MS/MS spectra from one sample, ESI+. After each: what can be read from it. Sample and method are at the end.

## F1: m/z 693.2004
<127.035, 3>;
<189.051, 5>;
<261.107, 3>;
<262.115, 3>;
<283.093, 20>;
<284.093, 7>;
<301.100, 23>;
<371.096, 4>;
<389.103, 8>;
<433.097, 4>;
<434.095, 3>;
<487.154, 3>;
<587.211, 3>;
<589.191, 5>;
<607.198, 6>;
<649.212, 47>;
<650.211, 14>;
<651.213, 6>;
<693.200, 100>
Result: C30H38NaO17+; most likely C30H38O17 as [M+Na]+. No structure assigned. It comes off at 4.4 min.

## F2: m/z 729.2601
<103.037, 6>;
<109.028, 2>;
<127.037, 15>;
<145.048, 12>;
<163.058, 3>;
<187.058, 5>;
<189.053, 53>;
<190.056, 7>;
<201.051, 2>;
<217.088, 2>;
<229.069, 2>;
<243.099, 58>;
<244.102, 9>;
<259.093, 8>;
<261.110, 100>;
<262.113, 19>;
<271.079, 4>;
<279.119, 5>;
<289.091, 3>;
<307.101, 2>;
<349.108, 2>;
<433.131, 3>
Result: Low-mass fragments fit 103.037 C4H7O3+. Ranked ion formulas (unconfirmed): C42H42NaO10+, score 0.28. It comes off at 4.5 min.

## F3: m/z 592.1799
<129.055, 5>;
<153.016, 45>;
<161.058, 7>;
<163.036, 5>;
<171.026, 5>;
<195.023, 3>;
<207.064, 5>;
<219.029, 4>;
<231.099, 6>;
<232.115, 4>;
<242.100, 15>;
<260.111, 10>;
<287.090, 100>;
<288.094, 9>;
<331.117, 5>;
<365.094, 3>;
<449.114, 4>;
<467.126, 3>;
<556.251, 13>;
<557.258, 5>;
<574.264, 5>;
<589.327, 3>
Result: Ranked ion formulas (unconfirmed): C31H30NO11+, score 0.11. It comes off at 4.6 min.

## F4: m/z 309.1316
<133.066, 5>;
<161.057, 45> = C10H9O2+;
<162.061, 7>;
<189.053, 6> = C11H9O3+;
<219.063, 100> = C12H11O4+ loss of C4H10O2;
<220.066, 15>;
<221.067, 3>
Result: Tentatively Isomexoticin, COc1cc(OC)c2ccc(=O)oc2c1CC(O)C(C)(C)O (C16H20O6, [M+H]+). Likely class: Coumarins and derivatives. Estimated probability 0.61. It comes off at 4.7 min.
Possible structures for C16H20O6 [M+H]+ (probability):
Isomexoticin, COc1cc(OC)c2ccc(=O)oc2c1CC(O)C(C)(C)O 61%
none of these 39%

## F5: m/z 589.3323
<294.147, 1>;
<303.150, 10>;
<304.152, 1>;
<559.320, 1> = C26H44N6NaO6+ loss of CH2O;
<561.337, 4> = C26H46N6NaO6+ loss of CO;
<562.342, 1>;
<571.321, 4> = C27H44N6NaO6+ loss of H2O;
<572.323, 1>;
<575.286, 1>;
<577.318, 1>;
<586.323, 6>;
<586.824, 4>;
<587.325, 1>;
<589.332, 100>
Result: Best ion formula, uncertain: C27H46N6NaO7+. Estimated probability 0.57. It comes off at 4.7 min.

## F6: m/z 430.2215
<70.065, 16> = C4H8N+;
<107.083, 7> = C8H11+;
<116.069, 100> = C5H10NO2+;
<117.072, 6>;
<135.114, 10> = C10H15+;
<136.118, 3>;
<153.126, 3>;
<163.036, 24> = C9H7O3+;
<175.035, 2>;
<430.223, 6>
Result: C24H32NO6+; most likely C24H31NO6 as [M+H]+. No structure assigned. Likely class: Carboxylic acids and derivatives. Estimated probability 0.84. It comes off at 4.8 min.

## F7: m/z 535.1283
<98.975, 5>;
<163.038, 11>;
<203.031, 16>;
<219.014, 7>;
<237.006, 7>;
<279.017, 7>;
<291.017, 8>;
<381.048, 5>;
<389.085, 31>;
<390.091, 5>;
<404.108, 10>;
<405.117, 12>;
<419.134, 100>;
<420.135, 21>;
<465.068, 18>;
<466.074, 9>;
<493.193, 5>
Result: Ranked ion formulas (unconfirmed): C23H27N4O7S2+, score 0.08. It comes off at 5.0 min.

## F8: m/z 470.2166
<70.065, 14> = C4H8N+;
<107.084, 3>;
<116.069, 100> = C5H10NO2+;
<117.072, 7>;
<121.100, 3>;
<135.115, 8> = C10H15+;
<147.111, 3>;
<153.125, 3>;
<203.032, 44> = C11H7O4+;
<203.179, 5> = C15H23+;
<204.035, 3>;
<215.033, 5> = C12H7O4+;
<268.189, 3>;
<337.144, 3>;
<470.217, 6> = C26H32NO7+ precursor
Result: Best ion formula, uncertain: C26H32NO7+. Estimated probability 0.74. It comes off at 5.0 min.

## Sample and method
Source given for the study: food metagenome
Instrument: maXis
Sample: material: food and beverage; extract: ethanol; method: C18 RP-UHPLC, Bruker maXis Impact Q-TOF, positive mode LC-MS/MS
Title: Global Foodomics dataset 3500
